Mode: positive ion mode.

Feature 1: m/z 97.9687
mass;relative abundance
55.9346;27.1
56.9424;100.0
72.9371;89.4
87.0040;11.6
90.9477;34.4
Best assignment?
Reads as inorganic or metal-containing ion. Retention time: 1.4 min. Collision energy 57.

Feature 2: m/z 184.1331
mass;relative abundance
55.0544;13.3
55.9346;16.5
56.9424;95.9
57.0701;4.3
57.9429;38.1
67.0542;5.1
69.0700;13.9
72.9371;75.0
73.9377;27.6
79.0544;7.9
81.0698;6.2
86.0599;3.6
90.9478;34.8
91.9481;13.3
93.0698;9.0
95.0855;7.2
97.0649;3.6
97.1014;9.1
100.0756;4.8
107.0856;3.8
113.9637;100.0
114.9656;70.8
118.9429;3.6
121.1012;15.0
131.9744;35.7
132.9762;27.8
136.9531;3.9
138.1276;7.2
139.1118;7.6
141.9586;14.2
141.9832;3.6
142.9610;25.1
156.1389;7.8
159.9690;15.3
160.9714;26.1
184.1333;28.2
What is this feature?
Reads as inorganic or metal-containing ion. The spectrum may be mixed. Retention time: 1.4 min. Collision energy 57.

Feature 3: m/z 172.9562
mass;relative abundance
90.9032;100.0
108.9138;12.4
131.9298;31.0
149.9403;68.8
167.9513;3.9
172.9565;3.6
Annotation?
Reads as inorganic or metal-containing ion. Retention time: 1.5 min. Collision energy 57.

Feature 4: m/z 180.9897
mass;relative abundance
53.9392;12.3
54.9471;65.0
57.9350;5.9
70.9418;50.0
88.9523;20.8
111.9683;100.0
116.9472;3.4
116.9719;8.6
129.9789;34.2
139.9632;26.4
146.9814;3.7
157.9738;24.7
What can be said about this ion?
Reads as inorganic or metal-containing ion. Retention time: 1.4 min. Collision energy 57.

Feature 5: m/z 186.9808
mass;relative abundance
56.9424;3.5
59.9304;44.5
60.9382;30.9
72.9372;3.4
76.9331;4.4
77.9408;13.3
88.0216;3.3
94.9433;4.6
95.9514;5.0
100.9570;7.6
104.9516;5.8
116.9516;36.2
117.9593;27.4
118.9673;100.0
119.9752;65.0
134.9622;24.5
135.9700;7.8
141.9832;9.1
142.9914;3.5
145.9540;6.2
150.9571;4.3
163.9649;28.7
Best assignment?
Reads as inorganic or metal-containing ion. Retention time: 1.4 min. Collision energy 57.

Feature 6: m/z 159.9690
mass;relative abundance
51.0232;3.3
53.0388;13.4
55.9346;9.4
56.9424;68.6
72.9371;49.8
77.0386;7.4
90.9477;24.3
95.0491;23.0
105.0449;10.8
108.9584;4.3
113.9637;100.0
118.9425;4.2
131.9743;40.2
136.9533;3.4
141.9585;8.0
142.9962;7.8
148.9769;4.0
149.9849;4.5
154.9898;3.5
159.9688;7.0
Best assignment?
Reads as iron adduct ion (FeC3H6NO3+). Retention time: 1.4 min. Collision energy 57.

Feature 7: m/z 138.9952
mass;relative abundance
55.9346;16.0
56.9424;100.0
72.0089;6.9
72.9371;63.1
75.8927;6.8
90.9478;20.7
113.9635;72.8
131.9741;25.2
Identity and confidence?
Reads as inorganic or metal-containing ion. Retention time: 1.4 min. Collision energy 57.

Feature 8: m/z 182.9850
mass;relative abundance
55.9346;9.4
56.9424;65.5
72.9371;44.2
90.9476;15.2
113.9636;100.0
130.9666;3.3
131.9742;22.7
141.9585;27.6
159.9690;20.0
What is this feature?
Reads as inorganic or metal-containing ion. Retention time: 1.4 min. Collision energy 57.

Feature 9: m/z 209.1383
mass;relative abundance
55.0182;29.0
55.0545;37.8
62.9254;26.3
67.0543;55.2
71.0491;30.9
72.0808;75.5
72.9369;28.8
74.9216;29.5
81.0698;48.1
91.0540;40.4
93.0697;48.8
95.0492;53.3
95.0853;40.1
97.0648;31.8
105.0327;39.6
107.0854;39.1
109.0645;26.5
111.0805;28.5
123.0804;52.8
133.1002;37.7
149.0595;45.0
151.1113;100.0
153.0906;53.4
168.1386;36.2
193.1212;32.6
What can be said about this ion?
Tentative composition C9H21O5+. Retention time: 1.4 min. Collision energy 57.
Fragment ions: m/z 123.0804 C8H11O+; m/z 111.0805 C7H11O+; m/z 109.0645 C7H9O+; m/z 107.0854 C8H11+; m/z 97.0648 C6H9O+; m/z 95.0853 C7H11+; m/z 95.0492 C6H7O+; m/z 93.0697 C7H9+; m/z 91.0540 C7H7+; m/z 81.0698 C6H9+; m/z 71.0491 C4H7O+; m/z 67.0543 C5H7+; m/z 55.0545 C4H7+; m/z 55.0182 C3H3O+

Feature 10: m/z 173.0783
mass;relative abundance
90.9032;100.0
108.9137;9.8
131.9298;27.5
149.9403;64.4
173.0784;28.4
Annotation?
Tentative composition C6H14NaO4+. Some main peaks are unassigned, so the spectrum may be mixed. The spectrum may be mixed. Retention time: 1.4 min. Collision energy 57.

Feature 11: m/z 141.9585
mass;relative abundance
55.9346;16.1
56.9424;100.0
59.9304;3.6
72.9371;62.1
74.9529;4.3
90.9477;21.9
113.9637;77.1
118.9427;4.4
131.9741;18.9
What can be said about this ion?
Reads as inorganic or metal-containing ion. Retention time: 1.4 min. Collision energy 57.

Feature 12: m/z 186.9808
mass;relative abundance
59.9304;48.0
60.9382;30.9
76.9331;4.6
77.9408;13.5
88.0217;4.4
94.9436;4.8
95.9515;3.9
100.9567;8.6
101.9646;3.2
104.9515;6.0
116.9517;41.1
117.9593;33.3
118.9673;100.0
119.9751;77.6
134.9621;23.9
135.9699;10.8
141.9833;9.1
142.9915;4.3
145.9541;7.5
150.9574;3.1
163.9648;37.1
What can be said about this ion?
Reads as inorganic or metal-containing ion. Retention time: 1.4 min. Collision energy 57.

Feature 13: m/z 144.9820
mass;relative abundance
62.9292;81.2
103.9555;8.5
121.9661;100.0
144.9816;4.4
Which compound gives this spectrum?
Reads as inorganic or metal-containing ion. Retention time: 1.4 min. Collision energy 57.

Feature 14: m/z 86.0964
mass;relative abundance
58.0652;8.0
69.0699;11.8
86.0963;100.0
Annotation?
Ion C5H12N+, likely [M+H]+ of C5H11N; structure open. The spectrum may be mixed. Retention time: 1.5 min. Collision energy 57.
Fragment ions: m/z 86.0963 C5H12N+ (precursor); m/z 69.0699 C5H9+; m/z 58.0652 C3H8N+
Chance of each structure for C5H11N [M+H]+: Piperidine, C1CCNCC1, p=0.18; not listed, p=0.82

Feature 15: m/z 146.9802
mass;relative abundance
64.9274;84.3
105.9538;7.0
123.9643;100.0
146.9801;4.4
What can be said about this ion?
Reads as inorganic or metal-containing ion. Retention time: 1.4 min. Collision energy 57.

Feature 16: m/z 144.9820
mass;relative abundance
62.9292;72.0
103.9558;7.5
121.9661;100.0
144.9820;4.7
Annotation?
Reads as inorganic or metal-containing ion. Retention time: 1.4 min. Collision energy 57.

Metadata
Organism: Homo sapiens
Mass spectrometer: Thermo Q Exactive HF hybrid Orbitrap
Study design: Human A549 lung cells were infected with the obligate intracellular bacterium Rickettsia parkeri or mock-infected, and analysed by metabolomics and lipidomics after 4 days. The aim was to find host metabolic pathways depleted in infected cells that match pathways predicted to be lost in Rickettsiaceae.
Sample: time: 4 days; material: A549 cells; strain: A549; treatment: mock infection (DMEM only); genotype: Human
Data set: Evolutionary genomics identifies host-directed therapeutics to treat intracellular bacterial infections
